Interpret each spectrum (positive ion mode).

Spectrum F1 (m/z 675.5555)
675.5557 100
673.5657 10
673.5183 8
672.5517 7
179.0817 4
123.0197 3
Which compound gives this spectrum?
Reads as inorganic or metal-containing ion. Retention 8.9 min.

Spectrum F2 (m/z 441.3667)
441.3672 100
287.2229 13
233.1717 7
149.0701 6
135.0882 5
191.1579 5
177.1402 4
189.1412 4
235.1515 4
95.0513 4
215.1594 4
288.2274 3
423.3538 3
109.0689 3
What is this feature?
No annotation. Retention 6.6 min.

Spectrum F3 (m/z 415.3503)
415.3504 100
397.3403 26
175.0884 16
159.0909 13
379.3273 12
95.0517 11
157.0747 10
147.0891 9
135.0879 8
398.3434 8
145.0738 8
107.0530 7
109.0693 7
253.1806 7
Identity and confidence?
Losses from the precursor: 2 H2O to 379.3273. Retention 6.8 min.

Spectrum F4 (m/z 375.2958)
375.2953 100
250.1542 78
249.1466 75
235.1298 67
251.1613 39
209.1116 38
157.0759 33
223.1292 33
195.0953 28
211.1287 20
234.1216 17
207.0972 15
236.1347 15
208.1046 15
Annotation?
Low-mass fragments fit 157.0759 C10H9N2+. Retention 6.4 min.

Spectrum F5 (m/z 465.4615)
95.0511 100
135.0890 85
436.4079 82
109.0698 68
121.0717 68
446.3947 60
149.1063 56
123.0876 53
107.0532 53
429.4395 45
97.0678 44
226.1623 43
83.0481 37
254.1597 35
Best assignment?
Losses from the precursor: 2 H2O to 429.4395. Retention 7.2 min.

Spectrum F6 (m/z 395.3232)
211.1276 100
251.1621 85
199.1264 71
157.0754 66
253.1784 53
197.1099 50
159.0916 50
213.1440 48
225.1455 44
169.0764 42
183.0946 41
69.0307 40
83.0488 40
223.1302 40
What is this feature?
Low-mass fragments fit 169.0764 C11H9N2+, 159.0916 C10H11N2+, 83.0488 C5H7O+. Retention 6.6 min.

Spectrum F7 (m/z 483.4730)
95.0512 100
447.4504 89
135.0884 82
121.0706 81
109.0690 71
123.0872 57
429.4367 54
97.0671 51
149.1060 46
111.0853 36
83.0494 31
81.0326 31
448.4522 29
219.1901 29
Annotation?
Losses from the precursor: 2 H2O to 447.4504. Low-mass fragments fit 83.0494 C5H7O+. Retention 7.2 min.

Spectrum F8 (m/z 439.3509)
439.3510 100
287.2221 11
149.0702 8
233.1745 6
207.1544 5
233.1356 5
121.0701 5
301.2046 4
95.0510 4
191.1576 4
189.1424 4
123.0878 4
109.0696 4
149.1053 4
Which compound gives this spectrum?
No confident match or formula. Retention 6.7 min.

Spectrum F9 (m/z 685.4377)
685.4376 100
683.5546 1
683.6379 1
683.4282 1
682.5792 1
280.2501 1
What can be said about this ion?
The ion is C42H63NaO4P+. Another ion of the same compound would help confirm this. Retention 8.3 min.

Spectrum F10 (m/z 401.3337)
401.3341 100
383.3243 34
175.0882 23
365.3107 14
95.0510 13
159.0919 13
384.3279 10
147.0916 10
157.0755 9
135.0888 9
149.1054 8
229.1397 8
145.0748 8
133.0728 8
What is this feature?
Losses from the precursor: 2 H2O to 365.3107. Low-mass fragments fit 159.0919 C10H11N2+, 147.0916 C9H11N2+. Retention 6.7 min.

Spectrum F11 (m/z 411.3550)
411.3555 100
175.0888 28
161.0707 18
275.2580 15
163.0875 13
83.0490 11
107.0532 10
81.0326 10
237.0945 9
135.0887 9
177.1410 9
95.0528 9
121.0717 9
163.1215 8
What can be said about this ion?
Low-mass fragments fit 83.0490 C5H7O+. Retention 7.9 min.

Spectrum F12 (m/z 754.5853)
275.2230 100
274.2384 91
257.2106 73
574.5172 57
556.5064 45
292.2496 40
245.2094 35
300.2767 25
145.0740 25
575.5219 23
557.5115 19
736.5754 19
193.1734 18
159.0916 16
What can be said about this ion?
Low-mass fragments fit 159.0916 C10H11N2+. Retention 6.8 min.

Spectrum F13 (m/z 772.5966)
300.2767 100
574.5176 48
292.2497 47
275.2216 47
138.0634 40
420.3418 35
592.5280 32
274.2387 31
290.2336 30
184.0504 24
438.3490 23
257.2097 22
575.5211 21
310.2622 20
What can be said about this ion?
No annotation. Retention 6.8 min.

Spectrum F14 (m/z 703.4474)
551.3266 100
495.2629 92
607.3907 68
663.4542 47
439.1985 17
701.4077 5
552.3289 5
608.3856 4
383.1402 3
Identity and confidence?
Best ion formula, uncertain: C42H65NaO5P+. Retention 8.5 min.
Assigned peaks: 663.4542 C42H64O4P+ (HNaO lost); 607.3907 C38H56O4P+ (C4H9NaO lost); 551.3266 C32H49NaO4P+; 495.2629 C28H41NaO4P+

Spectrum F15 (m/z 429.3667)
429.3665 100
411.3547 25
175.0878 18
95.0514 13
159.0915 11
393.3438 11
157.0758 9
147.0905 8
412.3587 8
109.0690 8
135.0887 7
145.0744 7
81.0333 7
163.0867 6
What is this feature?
Losses from the precursor: H2O to 411.3547, 2 H2O to 393.3438. Low-mass fragments fit 159.0915 C10H11N2+, 157.0758 C10H9N2+, 81.0333 C5H5O+. Retention 6.9 min.

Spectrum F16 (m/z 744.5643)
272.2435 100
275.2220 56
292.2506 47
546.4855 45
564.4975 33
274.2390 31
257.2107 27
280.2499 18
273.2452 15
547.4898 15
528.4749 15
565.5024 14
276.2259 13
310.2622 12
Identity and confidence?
Best ion formula, uncertain: C41H78NO10+. Retention 6.4 min.

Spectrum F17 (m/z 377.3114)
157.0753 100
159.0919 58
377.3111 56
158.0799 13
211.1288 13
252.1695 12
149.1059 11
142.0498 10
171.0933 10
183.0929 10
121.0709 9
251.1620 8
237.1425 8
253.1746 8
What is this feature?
Low-mass fragments fit 159.0919 C10H11N2+, 142.0498 C6H8NO3+. Retention 6.5 min.

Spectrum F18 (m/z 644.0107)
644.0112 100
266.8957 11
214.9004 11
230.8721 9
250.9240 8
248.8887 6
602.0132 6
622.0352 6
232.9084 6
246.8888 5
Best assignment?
Reads as inorganic or metal-containing ion. Retention 9.6 min.

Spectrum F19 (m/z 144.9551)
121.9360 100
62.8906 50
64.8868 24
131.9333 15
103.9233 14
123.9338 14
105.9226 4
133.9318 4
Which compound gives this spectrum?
Reads as inorganic or metal-containing ion. Retention 9.2 min.

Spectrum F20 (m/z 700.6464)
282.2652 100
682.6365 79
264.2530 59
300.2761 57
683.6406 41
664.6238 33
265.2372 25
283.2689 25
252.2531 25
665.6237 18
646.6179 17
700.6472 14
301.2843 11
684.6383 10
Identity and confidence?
Best ion formula, uncertain: C42H86NO6+. This scan alone may not settle the call. Much of the strong signal is not assigned to this ion. Retention 7.4 min.

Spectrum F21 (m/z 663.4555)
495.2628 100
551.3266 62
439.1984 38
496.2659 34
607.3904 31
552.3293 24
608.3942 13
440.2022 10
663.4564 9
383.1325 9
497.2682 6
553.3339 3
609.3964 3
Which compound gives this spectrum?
The ion is C42H64O4P+. This scan alone may not settle the call. Retention 8.4 min.

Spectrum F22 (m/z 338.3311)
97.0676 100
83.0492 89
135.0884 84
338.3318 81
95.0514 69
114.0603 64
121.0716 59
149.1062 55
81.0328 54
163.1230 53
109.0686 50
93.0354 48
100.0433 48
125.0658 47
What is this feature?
Low-mass fragments fit 83.0492 C5H7O+. Retention 6.8 min.

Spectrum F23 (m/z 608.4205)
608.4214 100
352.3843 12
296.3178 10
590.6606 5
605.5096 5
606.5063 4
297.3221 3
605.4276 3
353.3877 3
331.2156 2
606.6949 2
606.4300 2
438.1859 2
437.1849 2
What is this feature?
Best ion formula, uncertain: C36H60NNaO3P+. Another ion of the same compound would help confirm this. Retention 8.0 min.

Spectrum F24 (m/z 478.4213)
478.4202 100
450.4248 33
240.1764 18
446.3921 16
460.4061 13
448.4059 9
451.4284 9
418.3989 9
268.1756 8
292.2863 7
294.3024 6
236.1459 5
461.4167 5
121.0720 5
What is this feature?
Losses from the precursor: CO to 450.4248, C2H4O2 to 418.3989. Retention 7.9 min.

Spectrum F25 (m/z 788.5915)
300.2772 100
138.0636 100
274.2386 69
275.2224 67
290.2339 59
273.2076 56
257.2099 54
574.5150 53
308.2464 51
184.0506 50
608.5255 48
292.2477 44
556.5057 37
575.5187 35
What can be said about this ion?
Losses from the precursor: C6H12O6 to 608.5255. Retention 6.8 min.

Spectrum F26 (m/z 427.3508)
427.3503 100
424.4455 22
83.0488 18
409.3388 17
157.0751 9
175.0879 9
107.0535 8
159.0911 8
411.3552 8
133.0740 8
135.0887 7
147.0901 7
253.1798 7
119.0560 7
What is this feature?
Losses from the precursor: H2O to 409.3388. Low-mass fragments fit 83.0488 C5H7O+. Retention 6.9 min.

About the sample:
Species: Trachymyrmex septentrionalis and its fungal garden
Mass spectrometer: impact HD
Study design: Extracts of Trachymyrmex septentrionalis fungus gardens were collected on sampling trips in New Jersey (2017) and North Carolina (2019) and profiled by LC-MS/MS. The design is observational, comparing sampling region and garden chamber, with blanks, QC and standards included.
Sample metadata: extract: dichloromethane:methanol 2:1; material: fungus garden; latitude and longitude as deposited: 34.59 N, 78.45 W
Data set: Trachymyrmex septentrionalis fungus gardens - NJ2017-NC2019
